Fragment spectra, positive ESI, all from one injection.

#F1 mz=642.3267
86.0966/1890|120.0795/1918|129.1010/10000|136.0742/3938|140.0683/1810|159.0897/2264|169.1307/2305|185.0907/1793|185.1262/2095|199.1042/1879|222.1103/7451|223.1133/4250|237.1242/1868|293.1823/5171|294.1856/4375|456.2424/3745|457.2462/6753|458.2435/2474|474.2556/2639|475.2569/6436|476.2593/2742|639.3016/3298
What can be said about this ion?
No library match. No confident formula. Small ions: 86.0966 C5H12N+. Often a marker: 86.0966 (leucine or isoleucine immonium); isomers are possible. Elutes at 322 s.

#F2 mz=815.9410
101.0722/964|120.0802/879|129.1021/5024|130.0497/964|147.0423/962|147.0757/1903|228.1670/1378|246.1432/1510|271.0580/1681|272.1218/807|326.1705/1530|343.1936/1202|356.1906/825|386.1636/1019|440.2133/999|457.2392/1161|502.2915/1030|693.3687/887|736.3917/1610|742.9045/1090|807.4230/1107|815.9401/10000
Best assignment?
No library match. No confident formula. Small ions: 147.0757 C5H11N2O3+, 130.0497 C5H8NO3+. Elutes at 308 s.

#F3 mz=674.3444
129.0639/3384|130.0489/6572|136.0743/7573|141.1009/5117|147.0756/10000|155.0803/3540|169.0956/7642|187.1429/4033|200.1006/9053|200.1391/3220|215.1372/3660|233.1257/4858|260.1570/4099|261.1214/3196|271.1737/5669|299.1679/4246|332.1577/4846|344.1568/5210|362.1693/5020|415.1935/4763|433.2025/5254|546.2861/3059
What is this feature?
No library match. No confident formula. Small ions: 147.0756 C5H11N2O3+. Elutes at 324 s.

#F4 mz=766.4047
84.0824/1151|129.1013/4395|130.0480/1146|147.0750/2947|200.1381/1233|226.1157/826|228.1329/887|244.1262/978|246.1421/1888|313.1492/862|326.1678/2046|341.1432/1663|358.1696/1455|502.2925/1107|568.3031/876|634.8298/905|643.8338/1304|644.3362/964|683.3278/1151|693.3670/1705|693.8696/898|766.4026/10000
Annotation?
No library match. No confident formula. Elutes at 302 s.

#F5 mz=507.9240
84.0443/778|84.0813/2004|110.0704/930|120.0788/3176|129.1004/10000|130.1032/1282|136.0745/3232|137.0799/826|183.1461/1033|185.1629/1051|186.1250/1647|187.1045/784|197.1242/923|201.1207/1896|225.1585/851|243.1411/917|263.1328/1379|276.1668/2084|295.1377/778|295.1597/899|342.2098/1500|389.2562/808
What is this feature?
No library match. No confident formula. Small ions: 84.0813 C5H10N+, 84.0443 C4H6NO+. Often a marker: 84.0813 (lysine or pipecolate immonium); isomers are possible. Elutes at 318 s.

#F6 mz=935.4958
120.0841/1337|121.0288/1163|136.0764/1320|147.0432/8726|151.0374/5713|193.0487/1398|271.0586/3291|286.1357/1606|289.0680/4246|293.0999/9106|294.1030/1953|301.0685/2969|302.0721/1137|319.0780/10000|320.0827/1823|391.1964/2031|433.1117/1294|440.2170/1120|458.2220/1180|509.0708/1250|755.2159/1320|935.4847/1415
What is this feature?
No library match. No confident formula. Small ions: 136.0764 C8H10NO+. Elutes at 309 s.

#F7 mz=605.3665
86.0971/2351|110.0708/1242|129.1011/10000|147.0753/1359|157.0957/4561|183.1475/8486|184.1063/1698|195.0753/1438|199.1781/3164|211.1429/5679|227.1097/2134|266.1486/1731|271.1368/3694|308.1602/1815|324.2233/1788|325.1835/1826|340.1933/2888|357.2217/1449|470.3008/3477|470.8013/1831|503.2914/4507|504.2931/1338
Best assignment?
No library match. No confident formula. Small ions: 110.0708 C5H8N3+, 86.0971 C5H12N+. Often a marker: 86.0971 (leucine or isoleucine immonium); isomers are possible. Elutes at 314 s.

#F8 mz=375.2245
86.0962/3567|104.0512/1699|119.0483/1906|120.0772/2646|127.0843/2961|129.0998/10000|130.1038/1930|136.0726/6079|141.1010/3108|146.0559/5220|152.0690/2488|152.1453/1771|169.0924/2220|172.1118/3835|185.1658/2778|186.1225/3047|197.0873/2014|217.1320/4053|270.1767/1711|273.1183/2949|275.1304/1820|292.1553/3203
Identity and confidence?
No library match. No confident formula. Small ions: 172.1118 C12H14N+, 86.0962 C5H12N+. Often a marker: 86.0962 (leucine or isoleucine immonium); isomers are possible. Elutes at 304 s.

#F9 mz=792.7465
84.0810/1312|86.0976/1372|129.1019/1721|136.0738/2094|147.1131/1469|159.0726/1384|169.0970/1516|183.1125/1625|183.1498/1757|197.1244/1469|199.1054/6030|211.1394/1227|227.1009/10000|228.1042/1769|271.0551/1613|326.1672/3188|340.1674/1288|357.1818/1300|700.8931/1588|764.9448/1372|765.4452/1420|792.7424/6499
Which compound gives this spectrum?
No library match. No confident formula. Small ions: 86.0976 C5H12N+, 84.0810 C5H10N+. Elutes at 316 s.

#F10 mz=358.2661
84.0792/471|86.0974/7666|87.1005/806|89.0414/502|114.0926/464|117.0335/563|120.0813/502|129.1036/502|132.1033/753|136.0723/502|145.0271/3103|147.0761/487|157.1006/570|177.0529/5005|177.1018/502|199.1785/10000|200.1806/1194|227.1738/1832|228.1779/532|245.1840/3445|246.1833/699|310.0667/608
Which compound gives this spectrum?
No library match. No confident formula. Small ions: 86.0974 C5H12N+. Often a marker: 86.0974 (leucine or isoleucine immonium); isomers are possible. Elutes at 316 s.

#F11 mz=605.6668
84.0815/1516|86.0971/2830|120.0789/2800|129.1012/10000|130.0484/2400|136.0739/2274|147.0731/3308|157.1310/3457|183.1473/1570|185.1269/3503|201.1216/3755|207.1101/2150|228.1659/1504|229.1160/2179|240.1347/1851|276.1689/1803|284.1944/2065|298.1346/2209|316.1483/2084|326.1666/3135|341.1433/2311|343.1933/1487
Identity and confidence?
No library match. No confident formula. Small ions: 86.0971 C5H12N+, 84.0815 C5H10N+. Often a marker: 86.0971 (leucine or isoleucine immonium), 84.0815 (lysine or pipecolate immonium); isomers are possible. Elutes at 317 s.

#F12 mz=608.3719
86.0962/3218 <C5H12N+>|110.0703/3513 <C5H8N3+>|120.0808/2018|129.1014/3174|136.0762/2383 <C8H10NO+>|147.0435/1522 <C9H7O2+>|156.0749/10000|171.1114/1069|183.1452/1200|186.1201/974|199.1077/983 <C9H15N2O3+>|199.1427/1130|222.1110/1826|223.1074/1183 <C11H15N2O3+>|227.1367/9653 <C6H19N4O5+>|228.1378/1000|251.1495/2286|269.1571/5225 <C7H21N6O5+>|312.2249/2183 <C11H30N5O5+>|340.2194/3704 <C12H30N5O6+>|341.2239/1087|608.3712/4148 <C29H50N7O7+ (precursor)>
What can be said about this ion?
C29H50N7O7+; most likely C29H49N7O7 as [M+H]+. No structure assigned. Elutes at 324 s.

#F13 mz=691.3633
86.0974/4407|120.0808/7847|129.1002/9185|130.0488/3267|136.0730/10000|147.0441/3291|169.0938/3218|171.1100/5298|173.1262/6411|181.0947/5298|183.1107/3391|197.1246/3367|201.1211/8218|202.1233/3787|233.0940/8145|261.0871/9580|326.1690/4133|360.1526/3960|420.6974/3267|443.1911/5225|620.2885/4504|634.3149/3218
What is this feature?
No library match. No confident formula. Small ions: 86.0974 C5H12N+. Often a marker: 86.0974 (leucine or isoleucine immonium); isomers are possible. Elutes at 318 s.

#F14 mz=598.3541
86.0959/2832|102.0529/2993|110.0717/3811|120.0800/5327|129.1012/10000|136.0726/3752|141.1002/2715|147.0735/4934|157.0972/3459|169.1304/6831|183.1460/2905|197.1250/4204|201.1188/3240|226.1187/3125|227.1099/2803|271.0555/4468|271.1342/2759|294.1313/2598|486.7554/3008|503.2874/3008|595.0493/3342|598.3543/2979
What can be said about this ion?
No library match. No confident formula. Small ions: 86.0959 C5H12N+. Often a marker: 86.0959 (leucine or isoleucine immonium); isomers are possible. Elutes at 307 s.

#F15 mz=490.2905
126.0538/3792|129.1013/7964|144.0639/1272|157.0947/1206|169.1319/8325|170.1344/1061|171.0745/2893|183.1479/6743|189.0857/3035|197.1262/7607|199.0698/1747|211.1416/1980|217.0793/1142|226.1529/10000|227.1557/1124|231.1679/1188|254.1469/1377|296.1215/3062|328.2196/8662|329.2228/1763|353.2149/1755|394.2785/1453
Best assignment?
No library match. No confident formula. Elutes at 302 s.

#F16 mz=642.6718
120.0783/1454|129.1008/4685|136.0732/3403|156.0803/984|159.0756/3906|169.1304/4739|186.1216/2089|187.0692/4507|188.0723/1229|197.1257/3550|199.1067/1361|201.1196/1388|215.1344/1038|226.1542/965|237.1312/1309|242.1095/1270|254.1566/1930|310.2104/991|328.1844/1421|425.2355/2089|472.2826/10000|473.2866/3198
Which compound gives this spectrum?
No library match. No confident formula. Small ions: 156.0803 C11H10N+. Elutes at 318 s.

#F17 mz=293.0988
83.0558/359|85.0977/448|91.0541/1746 <C7H7+>|92.0596/462|95.0462/499|99.0457/301|119.0487/4438|120.0531/719|129.0537/433 <C6H9O3+>|138.0883/352|147.0060/631|147.0428/10000 <C7H5N3O+•>|147.0904/330|147.1151/338|148.0484/1357|149.0462/543 <C6H5N4O+>|158.1371/367|173.0685/396|187.1007/499|215.9929/367|249.1632/308|275.2010/330
Which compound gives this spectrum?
Tentative composition C11H13N6O4+. Possibly formed in the source. Elutes at 322 s.

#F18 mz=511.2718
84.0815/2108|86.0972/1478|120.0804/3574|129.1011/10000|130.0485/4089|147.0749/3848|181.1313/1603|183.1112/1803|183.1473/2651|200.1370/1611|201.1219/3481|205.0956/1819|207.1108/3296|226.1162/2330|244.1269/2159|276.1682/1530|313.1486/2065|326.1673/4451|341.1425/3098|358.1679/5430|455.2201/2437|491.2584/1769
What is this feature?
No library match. No confident formula. Small ions: 86.0972 C5H12N+, 84.0815 C5H10N+. Often a marker: 84.0815 (lysine or pipecolate immonium); isomers are possible. Elutes at 302 s.

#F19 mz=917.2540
271.0553/10000|272.0579/1565|273.0618/225|301.0651/4436|302.0681/784|433.1046/1417|434.1076/298|463.1140/554|755.2041/2067 <C33H39O20+>|756.2069/862|757.2070/278|917.2534/1295 <C39H49O25+ (precursor)>
Which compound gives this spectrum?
Tentative composition C39H49O25+. Elutes at 306 s.

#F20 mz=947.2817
121.0273/287|129.1023/231|147.0442/417 <C9H7O2+>|177.0542/254|271.0604/308|289.0715/461 <C15H13O6+>|293.0992/486|294.1005/254|301.0703/10000 <C16H13O6+>|302.0740/2184|303.0745/228|463.1218/2051 <C22H23O11+>|464.1249/360|465.1264/224|785.2256/1868 <C38H41O18+>|786.2313/895|787.2356/435|947.2836/1298 <C44H51O23+ (precursor)>
Annotation?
Tentatively COc1cc(C=CC(=O)OC2C(C)OC(OCC3OC(Oc4cc5c(OC6OC(CO)C(O)C(O)C6O)cc(O)cc5[o+]c4-c4ccc(O)c(OC)c4)C(O)C(O)C3O)C(O)C2O)ccc1O or a related isomer (C44H51O23, [M]+). Class: Flavonoids. Elutes at 310 s.
Chance of each structure for C44H51O23 [M]+: COc1cc(C=CC(=O)OC2C(C)OC(OCC3OC(Oc4cc5c(OC6OC(CO)C(O)C(O)C6O)cc(O)cc5[o+]c4-c4ccc(O)c(OC)c4)C(O)C(O)C3O)C(O)C2O)ccc1O 0.16; none of these 0.84

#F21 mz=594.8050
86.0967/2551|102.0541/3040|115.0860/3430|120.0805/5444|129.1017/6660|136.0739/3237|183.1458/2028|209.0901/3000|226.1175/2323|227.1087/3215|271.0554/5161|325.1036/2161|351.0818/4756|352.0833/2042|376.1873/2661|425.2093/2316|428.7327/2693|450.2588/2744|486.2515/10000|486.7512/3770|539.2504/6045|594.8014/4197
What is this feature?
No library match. No confident formula. Small ions: 115.0860 C5H11N2O+, 102.0541 C4H8NO2+, 86.0967 C5H12N+. Often a marker: 86.0967 (leucine or isoleucine immonium); isomers are possible. Elutes at 306 s.

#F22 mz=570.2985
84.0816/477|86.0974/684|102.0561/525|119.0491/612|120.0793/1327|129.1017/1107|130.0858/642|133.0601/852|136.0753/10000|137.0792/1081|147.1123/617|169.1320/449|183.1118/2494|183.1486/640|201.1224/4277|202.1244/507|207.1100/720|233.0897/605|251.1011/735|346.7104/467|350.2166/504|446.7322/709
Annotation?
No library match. No confident formula. Small ions: 147.1123 C6H15N2O2+, 102.0561 C4H8NO2+, 86.0974 C5H12N+. Elutes at 314 s.

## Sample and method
Organism or sample type: Solanum tuberosum
Acquired on: maXis Impact
Material: potato tuber
Flesh color: Red
Treatment: Baked
Strain: Mountain Rose
Method: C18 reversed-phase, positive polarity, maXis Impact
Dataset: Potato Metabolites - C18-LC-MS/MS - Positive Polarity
Keywords: Potato metabolites
